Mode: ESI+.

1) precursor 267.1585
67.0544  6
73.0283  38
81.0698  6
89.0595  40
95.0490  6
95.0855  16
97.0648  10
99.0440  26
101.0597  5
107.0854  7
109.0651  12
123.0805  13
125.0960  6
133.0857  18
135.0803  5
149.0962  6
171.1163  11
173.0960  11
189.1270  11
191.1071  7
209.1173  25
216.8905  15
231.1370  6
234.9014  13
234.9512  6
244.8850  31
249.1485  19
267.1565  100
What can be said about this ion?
Mass differences fit H2O to 249.1485, 2 H2O to 231.1370. Fragments with one fitting formula: 149.0962 C10H13O+, 135.0803 C9H11O+, 133.0857 C6H13O3+, 125.0960 C8H13O+, 123.0805 C8H11O+, 109.0651 C7H9O+, 107.0854 C8H11+, 101.0597 C5H9O2+, 99.0440 C5H7O2+, 97.0648 C6H9O+, 95.0855 C7H11+, 95.0490 C6H7O+, 89.0595 C4H9O2+, 81.0698 C6H9+, 73.0283 C3H5O2+, 67.0544 C5H7+. Often a marker: 133.0857 (polyethylene glycol unit), 89.0595 (polyethylene glycol unit); isomers are possible. Retention 0.5 min.

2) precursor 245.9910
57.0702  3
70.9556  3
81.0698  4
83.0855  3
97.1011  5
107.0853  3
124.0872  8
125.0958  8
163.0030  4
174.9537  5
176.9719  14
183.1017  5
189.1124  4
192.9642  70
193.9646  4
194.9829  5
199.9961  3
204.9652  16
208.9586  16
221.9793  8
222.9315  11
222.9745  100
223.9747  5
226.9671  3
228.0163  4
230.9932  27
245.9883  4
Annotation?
Likely inorganic or metal-containing ion. A better scan would help confirm this. Retention 0.4 min.

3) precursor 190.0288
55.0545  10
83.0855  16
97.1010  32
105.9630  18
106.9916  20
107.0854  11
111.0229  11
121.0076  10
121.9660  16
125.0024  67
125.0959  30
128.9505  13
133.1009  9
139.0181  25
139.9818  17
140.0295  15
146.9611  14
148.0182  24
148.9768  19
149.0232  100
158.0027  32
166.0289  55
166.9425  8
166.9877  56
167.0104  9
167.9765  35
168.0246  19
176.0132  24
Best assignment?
Likely calcium adduct ion: CaC7H8N3O+. Retention 0.5 min.

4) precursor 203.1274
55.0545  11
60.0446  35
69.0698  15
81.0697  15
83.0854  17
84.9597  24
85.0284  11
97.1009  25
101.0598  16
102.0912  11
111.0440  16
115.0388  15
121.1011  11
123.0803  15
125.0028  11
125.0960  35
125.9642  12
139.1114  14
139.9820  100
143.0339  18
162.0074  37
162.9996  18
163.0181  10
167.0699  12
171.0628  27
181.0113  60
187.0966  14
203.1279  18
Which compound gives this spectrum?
Best ion formula, uncertain: C10H19O4+. A better scan would help confirm this. Retention 0.5 min.

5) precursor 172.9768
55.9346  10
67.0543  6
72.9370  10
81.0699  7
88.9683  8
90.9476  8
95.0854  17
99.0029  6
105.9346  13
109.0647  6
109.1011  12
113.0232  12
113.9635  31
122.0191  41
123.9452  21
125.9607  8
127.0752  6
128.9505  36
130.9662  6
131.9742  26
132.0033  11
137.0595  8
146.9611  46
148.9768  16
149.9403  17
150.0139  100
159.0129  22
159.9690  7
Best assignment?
Likely inorganic or metal-containing ion. Retention 0.3 min.

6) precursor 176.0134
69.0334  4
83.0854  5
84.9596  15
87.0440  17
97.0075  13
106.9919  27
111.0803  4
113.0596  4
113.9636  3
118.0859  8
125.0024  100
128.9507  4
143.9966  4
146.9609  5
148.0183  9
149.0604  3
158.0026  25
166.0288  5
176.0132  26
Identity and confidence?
Mass differences fit H2O to 158.0026. Retention 0.4 min.

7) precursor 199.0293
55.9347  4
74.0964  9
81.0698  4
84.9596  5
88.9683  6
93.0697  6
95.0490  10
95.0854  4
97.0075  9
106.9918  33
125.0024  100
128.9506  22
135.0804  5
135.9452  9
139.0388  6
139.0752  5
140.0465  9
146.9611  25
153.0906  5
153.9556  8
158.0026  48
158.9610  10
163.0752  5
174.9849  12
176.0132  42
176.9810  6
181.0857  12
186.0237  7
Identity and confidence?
Fragments with one fitting formula: 139.0388 C7H7O3+. Retention 0.4 min.

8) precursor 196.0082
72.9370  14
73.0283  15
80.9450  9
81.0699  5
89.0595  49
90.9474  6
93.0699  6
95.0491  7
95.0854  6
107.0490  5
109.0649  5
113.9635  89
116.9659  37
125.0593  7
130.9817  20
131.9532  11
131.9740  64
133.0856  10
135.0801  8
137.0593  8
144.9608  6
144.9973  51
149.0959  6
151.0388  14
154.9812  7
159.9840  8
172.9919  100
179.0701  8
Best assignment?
Likely inorganic or metal-containing ion. Retention 0.4 min.

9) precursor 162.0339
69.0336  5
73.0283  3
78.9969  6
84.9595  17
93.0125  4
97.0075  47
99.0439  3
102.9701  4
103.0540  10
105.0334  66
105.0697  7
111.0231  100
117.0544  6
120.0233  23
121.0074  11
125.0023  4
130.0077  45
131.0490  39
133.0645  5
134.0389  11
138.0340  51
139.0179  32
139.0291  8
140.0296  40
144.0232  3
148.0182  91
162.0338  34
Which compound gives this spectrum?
Mass differences fit CO to 134.0389, CH4O to 130.0077, C2H2O to 120.0233. Fragments with one fitting formula: 117.0544 C5H9O3+. Retention 0.3 min.

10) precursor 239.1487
59.0494  10 C3H7O+ loss of C7H16O5
73.0284  6 C3H5O2+ loss of C7H18O4
81.0698  7 C6H9+ loss of C4H14O6
87.0441  5 C4H7O2+ loss of C6H16O4
89.0595  100 C4H9O2+ loss of C6H14O4
90.9765  7
95.0491  9 C6H7O+ loss of C4H16O5
95.0853  7 C7H11+ loss of C3H12O6
99.0440  8 C5H7O2+ loss of C5H16O4
105.0333  20 C7H5O+ loss of C3H18O5
109.0649  6 C7H9O+ loss of C3H14O5
109.1010  6 C8H13+ loss of C2H10O6
119.0853  6 C9H11+ loss of CH12O6
123.0805  5 C8H11O+ loss of C2H12O5
133.0858  41 C6H13O3+ loss of C4H10O3
137.0960  5 C9H13O+ loss of CH10O5
144.9976  7
153.0909  12 C9H13O2+ loss of CH10O4
163.0750  19
179.1065  7
184.9690  13
193.1221  5
195.1226  18 C8H19O5+ loss of C2H4O
198.9845  12
203.1064  7
221.1169  10
221.1534  5
239.1475  9 C10H23O6+ (precursor)
Best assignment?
[M+H]+ of C10H22O6; a weak lead is pentaethylene glycol, OCCOCCOCCOCCOCCO or something close to it. Class: Organooxygen compounds. Retention 0.3 min.
Ranked candidates for C10H22O6 [M+H]+: pentaethylene glycol, OCCOCCOCCOCCOCCO, p=0.38; none of these, p=0.62

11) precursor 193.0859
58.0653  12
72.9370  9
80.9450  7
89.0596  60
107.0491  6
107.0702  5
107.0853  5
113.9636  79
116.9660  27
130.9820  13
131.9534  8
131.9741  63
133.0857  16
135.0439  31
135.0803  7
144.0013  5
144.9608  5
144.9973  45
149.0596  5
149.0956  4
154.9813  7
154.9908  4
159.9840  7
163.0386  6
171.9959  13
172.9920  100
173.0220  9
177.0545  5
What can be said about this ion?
The ion is C11H13O3+. A better scan would help confirm this. Much of the strong signal is not assigned to this ion. Retention 0.5 min.

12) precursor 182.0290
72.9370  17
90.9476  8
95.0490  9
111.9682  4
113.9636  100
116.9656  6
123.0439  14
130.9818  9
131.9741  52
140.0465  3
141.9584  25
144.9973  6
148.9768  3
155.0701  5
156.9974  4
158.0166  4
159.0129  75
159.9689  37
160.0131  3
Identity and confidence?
Not annotated. Retention 0.4 min.

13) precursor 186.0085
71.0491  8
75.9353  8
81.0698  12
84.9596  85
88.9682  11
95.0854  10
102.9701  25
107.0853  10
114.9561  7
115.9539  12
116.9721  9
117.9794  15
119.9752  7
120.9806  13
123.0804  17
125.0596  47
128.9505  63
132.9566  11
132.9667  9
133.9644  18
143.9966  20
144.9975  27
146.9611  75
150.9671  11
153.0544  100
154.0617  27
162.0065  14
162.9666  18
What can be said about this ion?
Likely inorganic or metal-containing ion. A better scan would help confirm this. Retention 0.3 min.

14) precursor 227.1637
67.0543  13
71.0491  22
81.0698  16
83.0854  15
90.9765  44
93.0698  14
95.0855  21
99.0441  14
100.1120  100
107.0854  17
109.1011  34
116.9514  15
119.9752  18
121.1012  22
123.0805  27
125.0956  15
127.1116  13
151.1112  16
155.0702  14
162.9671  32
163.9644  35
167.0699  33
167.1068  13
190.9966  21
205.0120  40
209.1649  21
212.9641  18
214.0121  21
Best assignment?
Likely formula C13H22O3 ([M+H]+, ion C13H23O3+). Much of the strong signal is not assigned to this ion. Retention 0.3 min.

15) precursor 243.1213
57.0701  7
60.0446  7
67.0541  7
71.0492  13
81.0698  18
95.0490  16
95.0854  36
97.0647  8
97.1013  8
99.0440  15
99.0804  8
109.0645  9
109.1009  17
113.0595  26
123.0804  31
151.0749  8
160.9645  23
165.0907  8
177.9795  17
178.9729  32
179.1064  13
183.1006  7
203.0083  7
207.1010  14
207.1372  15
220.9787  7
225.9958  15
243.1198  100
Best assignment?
Mass differences fit 2 H2O to 207.1010, CH2O2 + H2O to 179.1064, C6H10O4 to 97.0647, C6H10O5 to 81.0698. Fragments with one fitting formula: 123.0804 C8H11O+, 113.0595 C6H9O2+, 109.1009 C8H13+, 109.0645 C7H9O+, 99.0804 C6H11O+, 99.0440 C5H7O2+, 97.1013 C7H13+, 97.0647 C6H9O+, 95.0854 C7H11+, 95.0490 C6H7O+, 81.0698 C6H9+, 71.0492 C4H7O+, 67.0541 C5H7+, 60.0446 C2H6NO+, 57.0701 C4H9+. Retention 0.4 min.

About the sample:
MS platform: Q Exactive
Run type: blank
Method: C18 positive ESI Q Exactive Plus
Dataset: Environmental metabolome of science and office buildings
